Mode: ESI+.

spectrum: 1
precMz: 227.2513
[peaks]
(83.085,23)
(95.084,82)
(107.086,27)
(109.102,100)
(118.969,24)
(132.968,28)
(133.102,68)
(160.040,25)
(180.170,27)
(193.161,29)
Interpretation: No annotation. RT = 15.8 min

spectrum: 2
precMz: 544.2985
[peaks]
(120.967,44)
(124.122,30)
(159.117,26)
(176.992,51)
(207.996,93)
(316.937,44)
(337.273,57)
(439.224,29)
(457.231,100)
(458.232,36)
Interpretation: No confident match or formula. RT = 14.0 min

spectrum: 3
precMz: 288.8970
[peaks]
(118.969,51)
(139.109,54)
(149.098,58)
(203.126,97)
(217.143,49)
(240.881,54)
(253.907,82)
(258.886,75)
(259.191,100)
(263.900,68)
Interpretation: Losses from the precursor: CH2O to 258.886. RT = 14.5 min

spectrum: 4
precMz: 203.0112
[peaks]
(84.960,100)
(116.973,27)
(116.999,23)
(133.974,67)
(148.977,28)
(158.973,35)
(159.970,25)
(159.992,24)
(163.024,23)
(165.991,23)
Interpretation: Losses from the precursor: 3 H2O to 148.977. RT = 11.9 min

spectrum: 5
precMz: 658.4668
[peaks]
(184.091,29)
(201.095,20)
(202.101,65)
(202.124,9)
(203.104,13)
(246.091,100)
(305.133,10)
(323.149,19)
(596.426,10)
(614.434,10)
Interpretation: Unassigned. RT = 13.4 min

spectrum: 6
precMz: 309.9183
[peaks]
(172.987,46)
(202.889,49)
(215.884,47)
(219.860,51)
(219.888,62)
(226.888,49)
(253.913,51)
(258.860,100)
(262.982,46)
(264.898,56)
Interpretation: No annotation. RT = 17.0 min

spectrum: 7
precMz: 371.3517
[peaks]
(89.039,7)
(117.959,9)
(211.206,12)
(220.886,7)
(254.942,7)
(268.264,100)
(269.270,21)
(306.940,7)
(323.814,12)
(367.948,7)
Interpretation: Unknown. RT = 12.9 min

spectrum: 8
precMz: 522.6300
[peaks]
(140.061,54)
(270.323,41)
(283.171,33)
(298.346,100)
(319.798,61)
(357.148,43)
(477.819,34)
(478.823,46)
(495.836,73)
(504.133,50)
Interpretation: Not annotated. RT = 16.5 min

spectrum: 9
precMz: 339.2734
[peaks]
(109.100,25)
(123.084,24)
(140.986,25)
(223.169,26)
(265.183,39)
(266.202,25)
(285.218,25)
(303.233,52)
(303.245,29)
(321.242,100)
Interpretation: No annotation. RT = 15.3 min

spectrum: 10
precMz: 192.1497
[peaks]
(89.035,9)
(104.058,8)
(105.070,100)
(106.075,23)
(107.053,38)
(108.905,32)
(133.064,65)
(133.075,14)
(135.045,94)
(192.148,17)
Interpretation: Losses from the precursor: C3H9N to 133.075. RT = 16.7 min

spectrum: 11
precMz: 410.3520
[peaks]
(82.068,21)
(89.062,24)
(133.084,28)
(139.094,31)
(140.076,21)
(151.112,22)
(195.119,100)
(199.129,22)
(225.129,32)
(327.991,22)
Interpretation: Fragments with one fitting formula: 89.062 C4H9O2+. Often a marker: 89.062 (polyethylene glycol unit); isomers are possible. RT = 16.3 min
